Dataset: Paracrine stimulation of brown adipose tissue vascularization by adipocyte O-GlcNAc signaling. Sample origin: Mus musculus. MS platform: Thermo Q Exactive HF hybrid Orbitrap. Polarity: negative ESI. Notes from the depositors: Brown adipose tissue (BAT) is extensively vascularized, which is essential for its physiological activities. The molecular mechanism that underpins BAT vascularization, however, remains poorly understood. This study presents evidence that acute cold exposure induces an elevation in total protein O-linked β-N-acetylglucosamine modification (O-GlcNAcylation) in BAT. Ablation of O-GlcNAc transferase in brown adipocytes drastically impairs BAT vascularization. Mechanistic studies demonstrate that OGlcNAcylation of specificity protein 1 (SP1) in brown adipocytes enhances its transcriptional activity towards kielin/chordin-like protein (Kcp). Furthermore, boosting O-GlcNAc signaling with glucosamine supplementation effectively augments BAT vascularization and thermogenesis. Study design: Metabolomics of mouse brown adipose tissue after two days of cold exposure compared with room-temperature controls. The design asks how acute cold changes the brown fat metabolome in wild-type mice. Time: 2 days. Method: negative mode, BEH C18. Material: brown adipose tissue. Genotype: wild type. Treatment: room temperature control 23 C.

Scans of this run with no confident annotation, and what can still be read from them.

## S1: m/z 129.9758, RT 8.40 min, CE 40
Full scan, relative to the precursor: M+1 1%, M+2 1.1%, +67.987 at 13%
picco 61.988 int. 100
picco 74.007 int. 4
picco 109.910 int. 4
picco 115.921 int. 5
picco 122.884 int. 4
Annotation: Likely inorganic or metal-containing ion. A better scan would help confirm this.

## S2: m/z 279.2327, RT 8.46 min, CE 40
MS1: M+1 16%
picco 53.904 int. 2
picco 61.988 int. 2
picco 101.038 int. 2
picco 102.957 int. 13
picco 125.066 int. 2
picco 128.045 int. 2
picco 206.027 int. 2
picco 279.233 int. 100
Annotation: Best ion formula, uncertain: C18H31O2-.

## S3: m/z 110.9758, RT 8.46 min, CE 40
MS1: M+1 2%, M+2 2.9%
picco 68.041 int. 2
picco 69.102 int. 2
picco 74.080 int. 2
picco 79.957 int. 27
picco 80.965 int. 3 [HO3S- loss of CH2O]
picco 95.952 int. 6
picco 107.028 int. 2
picco 110.976 int. 100 [CH3O4S- precursor]
Annotation: Tentatively Methyl bisulfate, COS(=O)(=O)O or a related isomer (CH4O4S, [M-H]-). Class: Organic sulfuric acids and derivatives.
Possible structures for CH4O4S [M-H]- (probability): 0.47 Methyl bisulfate, COS(=O)(=O)O; 0.53 none of these

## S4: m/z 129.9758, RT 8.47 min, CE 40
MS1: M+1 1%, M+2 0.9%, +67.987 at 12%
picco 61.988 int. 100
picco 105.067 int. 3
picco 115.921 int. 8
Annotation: Likely inorganic or metal-containing ion. A better scan would help confirm this.

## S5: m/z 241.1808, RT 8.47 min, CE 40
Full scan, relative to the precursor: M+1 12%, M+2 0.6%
picco 59.014 int. 100 [C2H3O2-]
picco 72.003 int. 3
picco 104.954 int. 7
picco 241.181 int. 54 [C14H25O3- precursor]
Annotation: Likely formula C14H26O3 ([M-H]-, ion C14H25O3-).

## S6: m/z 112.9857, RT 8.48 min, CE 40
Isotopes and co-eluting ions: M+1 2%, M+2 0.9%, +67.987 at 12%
picco 54.034 int. 13
picco 68.996 int. 100 [CF3- loss of CO2]
picco 87.115 int. 13
Annotation: Tentatively Trifluoroacetic acid, O=C(O)C(F)(F)F (C2HF3O2, [M-H]-). Class: Carboxylic acids and derivatives.
Possible structures for C2HF3O2 [M-H]- (probability): 0.60 Trifluoroacetic acid, O=C(O)C(F)(F)F; 0.11 2,2-difluoro-2-hydroxyacetyl fluoride, O=C(F)C(O)(F)F; 0.05 3,3,4-trifluorodioxetane, FC1OOC1(F)F; 0.24 none of these

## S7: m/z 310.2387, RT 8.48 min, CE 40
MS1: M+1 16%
picco 52.032 int. 3
picco 146.054 int. 3
picco 146.961 int. 4
picco 168.878 int. 3
picco 174.956 int. 6
picco 249.222 int. 28 [C17H29O- loss of CH3NO2]
picco 258.709 int. 3
picco 293.212 int. 10 [C18H29O3- loss of NH3]
picco 302.991 int. 4
picco 310.239 int. 100 [C18H32NO3- precursor]
Annotation: Best ion formula, uncertain: C18H32NO3-. A better scan would help confirm this.

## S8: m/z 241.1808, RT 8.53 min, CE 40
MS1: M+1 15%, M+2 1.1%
picco 59.014 int. 100 [C2H3O2-]
picco 60.027 int. 4
picco 64.063 int. 5
picco 104.954 int. 10
picco 241.181 int. 54 [C14H25O3- precursor]
Annotation: Likely formula C14H26O3 ([M-H]-, ion C14H25O3-).

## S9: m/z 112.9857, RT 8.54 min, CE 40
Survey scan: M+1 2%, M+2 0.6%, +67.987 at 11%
picco 68.996 int. 100 [CF3- loss of CO2]
picco 88.095 int. 10
picco 100.066 int. 10
Annotation: Tentatively Trifluoroacetic acid, O=C(O)C(F)(F)F (C2HF3O2, [M-H]-). Class: Carboxylic acids and derivatives.
Possible structures for C2HF3O2 [M-H]- (probability): 0.60 Trifluoroacetic acid, O=C(O)C(F)(F)F; 0.10 2,2-difluoro-2-hydroxyacetyl fluoride, O=C(F)C(O)(F)F; 0.05 difluoromethyl carbonofluoridate, O=C(F)OC(F)F; 0.25 none of these

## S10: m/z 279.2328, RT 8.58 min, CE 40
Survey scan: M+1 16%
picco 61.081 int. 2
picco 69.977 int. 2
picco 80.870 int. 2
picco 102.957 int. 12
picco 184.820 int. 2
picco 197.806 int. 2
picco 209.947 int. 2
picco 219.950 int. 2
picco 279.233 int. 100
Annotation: Best ion formula, uncertain: C18H31O2-.

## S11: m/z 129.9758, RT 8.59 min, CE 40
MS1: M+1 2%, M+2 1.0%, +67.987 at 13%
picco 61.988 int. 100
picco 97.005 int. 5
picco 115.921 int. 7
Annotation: Likely inorganic or metal-containing ion. A better scan would help confirm this.

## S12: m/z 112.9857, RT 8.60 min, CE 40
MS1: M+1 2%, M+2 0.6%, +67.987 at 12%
picco 51.981 int. 11
picco 54.917 int. 10
picco 68.996 int. 100 [CF3- loss of CO2]
picco 69.056 int. 11
Annotation: Tentatively Trifluoroacetic acid, O=C(O)C(F)(F)F (C2HF3O2, [M-H]-). Class: Carboxylic acids and derivatives.
Possible structures for C2HF3O2 [M-H]- (probability): 0.53 Trifluoroacetic acid, O=C(O)C(F)(F)F; 0.12 2,2-difluoro-2-hydroxyacetyl fluoride, O=C(F)C(O)(F)F; 0.05 difluoromethyl carbonofluoridate, O=C(F)OC(F)F; 0.30 none of these

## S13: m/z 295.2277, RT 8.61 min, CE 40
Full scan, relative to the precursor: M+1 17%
picco 59.014 int. 1 [C2H3O2-]
picco 81.043 int. 1
picco 107.850 int. 1
picco 125.097 int. 1 [C8H13O-]
picco 130.984 int. 2
picco 141.129 int. 2 [C9H17O-]
picco 153.129 int. 1 [C10H17O-]
picco 158.979 int. 1
picco 169.123 int. 3 [C10H17O2-]
picco 197.119 int. 1 [C11H17O3- loss of C7H14]
picco 251.238 int. 1 [C17H31O- loss of CO2]
picco 277.217 int. 7 [C18H29O2- loss of H2O]
picco 295.228 int. 100 [C18H31O3- precursor]
Annotation: Probably FA 18:2;O, C18H32O3, as [M-H]-.

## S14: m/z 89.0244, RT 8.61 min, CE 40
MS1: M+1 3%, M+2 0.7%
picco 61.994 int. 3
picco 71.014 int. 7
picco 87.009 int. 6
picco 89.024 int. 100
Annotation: Likely formula C3H6O3 ([M-H]-, ion C3H5O3-).

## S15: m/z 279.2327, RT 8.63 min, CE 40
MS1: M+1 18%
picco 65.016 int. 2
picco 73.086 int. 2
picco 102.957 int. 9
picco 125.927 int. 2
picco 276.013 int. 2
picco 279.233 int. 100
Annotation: Best ion formula, uncertain: C18H31O2-.

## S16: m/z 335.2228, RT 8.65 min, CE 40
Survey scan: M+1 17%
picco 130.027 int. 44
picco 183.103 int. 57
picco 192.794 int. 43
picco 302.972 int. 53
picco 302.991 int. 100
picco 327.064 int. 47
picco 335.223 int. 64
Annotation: Best ion formula, uncertain: C20H31O4-. Much of the strong signal is not assigned to this ion.

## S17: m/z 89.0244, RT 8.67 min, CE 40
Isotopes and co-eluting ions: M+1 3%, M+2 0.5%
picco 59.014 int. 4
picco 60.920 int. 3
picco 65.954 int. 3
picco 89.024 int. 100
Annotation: Likely formula C3H6O3 ([M-H]-, ion C3H5O3-).

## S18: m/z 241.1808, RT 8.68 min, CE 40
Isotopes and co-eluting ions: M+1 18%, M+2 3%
picco 59.014 int. 76 [C2H3O2-]
picco 72.911 int. 12
picco 208.248 int. 14
picco 225.993 int. 12
picco 241.181 int. 100 [C14H25O3- precursor]
Annotation: Likely formula C14H26O3 ([M-H]-, ion C14H25O3-).

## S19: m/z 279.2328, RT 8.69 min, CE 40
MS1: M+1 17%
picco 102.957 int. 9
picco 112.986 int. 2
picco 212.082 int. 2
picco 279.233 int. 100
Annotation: Best ion formula, uncertain: C18H31O2-. Possibly formed in the source.

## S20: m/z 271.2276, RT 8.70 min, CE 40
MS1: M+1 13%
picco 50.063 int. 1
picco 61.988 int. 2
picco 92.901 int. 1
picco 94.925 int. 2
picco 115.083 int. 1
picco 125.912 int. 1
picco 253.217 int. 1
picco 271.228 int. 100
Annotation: Best ion formula, uncertain: C16H31O3-.

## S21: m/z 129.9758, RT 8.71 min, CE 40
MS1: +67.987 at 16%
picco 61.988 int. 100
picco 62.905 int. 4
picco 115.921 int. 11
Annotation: Likely inorganic or metal-containing ion. A better scan would help confirm this.

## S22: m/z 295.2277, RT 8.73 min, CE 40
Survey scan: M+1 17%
picco 71.050 int. 2 [C4H7O-]
picco 88.976 int. 2
picco 130.983 int. 3
picco 151.120 int. 2
picco 158.978 int. 5
picco 209.155 int. 9 [C13H21O2- loss of C5H10O]
picco 237.186 int. 3 [C15H25O2- loss of C3H6O]
picco 251.202 int. 2 [C16H27O2- loss of C2H4O]
picco 256.084 int. 2
picco 277.217 int. 11 [C18H29O2- loss of H2O]
picco 295.228 int. 100 [C18H31O3- precursor]
Annotation: Likely formula C18H32O3 ([M-H]-, ion C18H31O3-).

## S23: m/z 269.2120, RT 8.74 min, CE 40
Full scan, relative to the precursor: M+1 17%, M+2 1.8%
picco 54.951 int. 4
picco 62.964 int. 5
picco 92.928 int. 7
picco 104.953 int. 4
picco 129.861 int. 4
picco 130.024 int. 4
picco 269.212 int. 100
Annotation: Best ion formula, uncertain: C16H29O3-. A better scan would help confirm this.

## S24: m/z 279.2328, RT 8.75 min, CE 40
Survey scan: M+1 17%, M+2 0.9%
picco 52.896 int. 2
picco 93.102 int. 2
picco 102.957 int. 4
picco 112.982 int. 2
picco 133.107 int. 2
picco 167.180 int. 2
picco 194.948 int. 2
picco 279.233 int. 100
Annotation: Best ion formula, uncertain: C18H31O2-. Possibly formed in the source.

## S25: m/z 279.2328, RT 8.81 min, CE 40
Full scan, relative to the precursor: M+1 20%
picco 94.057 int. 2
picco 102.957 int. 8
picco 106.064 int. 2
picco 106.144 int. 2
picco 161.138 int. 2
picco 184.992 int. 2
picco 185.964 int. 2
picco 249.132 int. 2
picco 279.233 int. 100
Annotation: Best ion formula, uncertain: C18H31O2-.

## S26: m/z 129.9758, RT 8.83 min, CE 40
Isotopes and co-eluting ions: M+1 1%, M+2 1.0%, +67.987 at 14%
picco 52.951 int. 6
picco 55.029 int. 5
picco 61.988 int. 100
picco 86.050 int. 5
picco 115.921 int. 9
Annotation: Likely inorganic or metal-containing ion. A better scan would help confirm this.

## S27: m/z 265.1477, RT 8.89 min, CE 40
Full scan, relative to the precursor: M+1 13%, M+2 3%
picco 79.957 int. 2
picco 96.960 int. 100 [HO4S-]
picco 265.148 int. 96 [C12H25O4S- precursor]
Annotation: [M-H]- of C12H26O4S; probably Dodecyl sulfate, CCCCCCCCCCCCOS(=O)(=O)O or a near isomer.
Possible structures for C12H26O4S [M-H]- (probability): 0.80 Dodecyl sulfate, CCCCCCCCCCCCOS(=O)(=O)O; 0.20 none of these

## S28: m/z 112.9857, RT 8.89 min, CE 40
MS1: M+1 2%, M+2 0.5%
picco 68.996 int. 100 [CF3- loss of CO2]
picco 75.071 int. 11
picco 85.030 int. 16
picco 87.037 int. 12
Annotation: Tentatively Trifluoroacetic acid, O=C(O)C(F)(F)F (C2HF3O2, [M-H]-).
Possible structures for C2HF3O2 [M-H]- (probability): 0.60 Trifluoroacetic acid, O=C(O)C(F)(F)F; 0.12 2,2-difluoro-2-hydroxyacetyl fluoride, O=C(F)C(O)(F)F; 0.05 3,3,4-trifluorodioxetane, FC1OOC1(F)F; 0.23 none of these

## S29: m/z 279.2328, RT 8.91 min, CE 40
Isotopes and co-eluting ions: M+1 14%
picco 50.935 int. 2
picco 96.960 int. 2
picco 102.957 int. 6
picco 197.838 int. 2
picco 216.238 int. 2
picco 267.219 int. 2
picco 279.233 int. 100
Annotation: Best ion formula, uncertain: C18H31O2-.
